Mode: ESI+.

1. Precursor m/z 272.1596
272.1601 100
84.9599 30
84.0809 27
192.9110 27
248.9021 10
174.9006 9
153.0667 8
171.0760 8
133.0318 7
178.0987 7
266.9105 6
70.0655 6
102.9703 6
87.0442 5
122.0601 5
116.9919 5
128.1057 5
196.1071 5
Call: Fragments with one fitting formula: 171.0760 C7H11N2O3+, 122.0601 C7H8NO+, 87.0442 C4H7O2+, 84.0809 C5H10N+, 70.0655 C4H8N+. Commonly read as 84.0809 (lysine or pipecolate immonium), 70.0655 (proline immonium), though other structures fit. Retention time: 0.6 min.

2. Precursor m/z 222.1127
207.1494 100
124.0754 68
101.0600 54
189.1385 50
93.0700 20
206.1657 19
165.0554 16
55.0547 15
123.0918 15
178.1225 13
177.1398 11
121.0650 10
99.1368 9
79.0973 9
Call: Composition C12H16NO3+; not identified further. This scan alone may not settle the call. Much of the strong signal is not assigned to this ion. Retention time: 0.7 min.

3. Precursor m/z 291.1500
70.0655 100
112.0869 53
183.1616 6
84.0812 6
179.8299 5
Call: Fragments with one fitting formula: 112.0869 C5H10N3+, 84.0812 C5H10N+, 70.0655 C4H8N+. Commonly read as 70.0655 (proline immonium), though other structures fit. Retention time: 2.3 min.

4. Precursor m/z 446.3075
75.0266 100 C3H7S+
428.2973 48 C27H42NOS+ loss of H2O
337.2535 24 C24H33O+
92.0529 22 C3H10NS+
174.0952 16 C8H16NOS+
319.2422 12 C24H31+
213.1636 11 C16H21+
227.1433 10 C16H19O+
429.2101 10
209.1323 8 C16H17+
199.1479 7 C15H19+
446.3100 7 precursor
411.1986 4
159.1171 4 C12H15+
429.2995 4
Call: Likely formula C27H47NO4S ([M+H-2H2O]+, ion C27H44NO2S+). Retention time: 5.1 min.
Ranked candidates for C27H47NO4S [M+H-2H2O]+: CSCCNC(=O)CCC(C)C1CCC2C3C(O)CC4CC(O)CCC4(C)C3CC(O)C12C (0.51); none of these (0.49)

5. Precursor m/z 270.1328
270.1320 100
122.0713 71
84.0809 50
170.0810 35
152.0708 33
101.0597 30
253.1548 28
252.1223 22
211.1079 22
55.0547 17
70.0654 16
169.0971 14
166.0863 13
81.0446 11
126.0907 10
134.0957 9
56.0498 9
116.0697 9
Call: Precursor loses H2O to 252.1223. Fragments with one fitting formula: 152.0708 C8H10NO2+, 122.0713 C6H8N3+, 101.0597 C5H9O2+, 84.0809 C5H10N+, 81.0446 C4H5N2+, 70.0654 C4H8N+, 56.0498 C3H6N+, 55.0547 C4H7+. Commonly read as 84.0809 (lysine or pipecolate immonium), 70.0654 (proline immonium), though other structures fit. Retention time: 0.4 min.

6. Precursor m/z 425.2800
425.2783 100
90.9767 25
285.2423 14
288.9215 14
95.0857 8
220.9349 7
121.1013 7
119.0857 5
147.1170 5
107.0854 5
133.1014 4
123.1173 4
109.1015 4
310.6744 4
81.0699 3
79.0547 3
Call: Fragments with one fitting formula: 147.1170 C11H15+, 133.1014 C10H13+, 123.1173 C9H15+, 121.1013 C9H13+, 119.0857 C9H11+, 109.1015 C8H13+, 107.0854 C8H11+, 95.0857 C7H11+, 81.0699 C6H9+, 79.0547 C6H7+. Retention time: 5.5 min.

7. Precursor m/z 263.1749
263.1752 100 precursor
163.1231 30 C10H15N2+
101.0595 5 C5H9O2+
135.1480 2
90.9950 2
Call: Tentative composition C15H23N2O2+. Retention time: 2.4 min.

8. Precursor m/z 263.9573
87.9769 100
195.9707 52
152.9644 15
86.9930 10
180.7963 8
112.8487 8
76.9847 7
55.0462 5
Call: Reads as inorganic or metal-containing ion. Retention time: 11.7 min.

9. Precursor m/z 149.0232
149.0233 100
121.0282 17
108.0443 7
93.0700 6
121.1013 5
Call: Composition C8H5O3+; not identified further. Retention time: 5.9 min.

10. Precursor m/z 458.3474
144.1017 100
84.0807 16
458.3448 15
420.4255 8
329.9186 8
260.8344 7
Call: Candidate ion formulas, none certain: C25H48NO6+ 0.47. Fragments with one fitting formula: 144.1017 C7H14NO2+, 84.0807 C5H10N+. Commonly read as 84.0807 (lysine or pipecolate immonium), though other structures fit. Retention time: 4.1 min.

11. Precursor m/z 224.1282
224.1283 100 precursor
124.0757 65 C7H10NO+
55.0549 20 C4H7+
101.0601 18 C5H9O2+
165.0553 8 C9H9O3+ loss of C3H9N
93.0575 7 C6H7N+•
93.0703 7 C7H9+
107.0732 6
141.9591 5
155.9755 5
113.9639 5
110.0606 4 C6H8NO+
92.0497 4 C6H6N+
159.9691 3
59.0497 3 C3H7O+
119.0499 3 C8H7O+
54.9474 3
71.0497 3 C4H7O+
Call: Tentative composition C12H18NO3+. Retention time: 2.9 min.

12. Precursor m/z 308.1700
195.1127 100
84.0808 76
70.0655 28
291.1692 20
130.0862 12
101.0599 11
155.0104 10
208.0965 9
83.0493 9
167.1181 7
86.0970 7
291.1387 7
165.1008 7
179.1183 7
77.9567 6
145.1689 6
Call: Fragments with one fitting formula: 167.1181 C9H15N2O+, 130.0862 C6H12NO2+, 101.0599 C5H9O2+, 86.0970 C5H12N+, 84.0808 C5H10N+, 83.0493 C5H7O+, 70.0655 C4H8N+. Commonly read as 84.0808 (lysine or pipecolate immonium), 70.0655 (proline immonium), though other structures fit. Retention time: 0.5 min.

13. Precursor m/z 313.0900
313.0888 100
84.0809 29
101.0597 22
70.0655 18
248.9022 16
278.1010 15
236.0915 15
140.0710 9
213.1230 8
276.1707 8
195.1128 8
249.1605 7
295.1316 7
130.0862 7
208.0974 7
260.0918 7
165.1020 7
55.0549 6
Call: Fragments with one fitting formula: 140.0710 C7H10NO2+, 130.0862 C6H12NO2+, 101.0597 C5H9O2+, 84.0809 C5H10N+, 70.0655 C4H8N+, 55.0549 C4H7+. Commonly read as 84.0809 (lysine or pipecolate immonium), 70.0655 (proline immonium), though other structures fit. Retention time: 0.5 min.

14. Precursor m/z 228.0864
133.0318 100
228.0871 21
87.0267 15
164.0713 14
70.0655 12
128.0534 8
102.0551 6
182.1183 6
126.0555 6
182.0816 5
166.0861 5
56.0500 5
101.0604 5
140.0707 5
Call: Tentative composition C10H14NO5+. Another ion of the same compound would help confirm this. Retention time: 0.7 min.

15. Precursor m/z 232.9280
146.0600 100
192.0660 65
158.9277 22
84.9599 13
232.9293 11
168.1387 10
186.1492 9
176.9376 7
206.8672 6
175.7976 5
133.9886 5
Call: Precursor loses C2H2O3 to 158.9277. Retention time: 2.3 min.

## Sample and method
Sample origin: Rattus norvegicus
MS platform: Q Exactive
Preparation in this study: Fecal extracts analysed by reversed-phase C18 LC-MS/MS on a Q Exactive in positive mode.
Material: feces
Treatment: prebiotic diet
Dataset: ONR Primary - Rat - fecal
MassIVE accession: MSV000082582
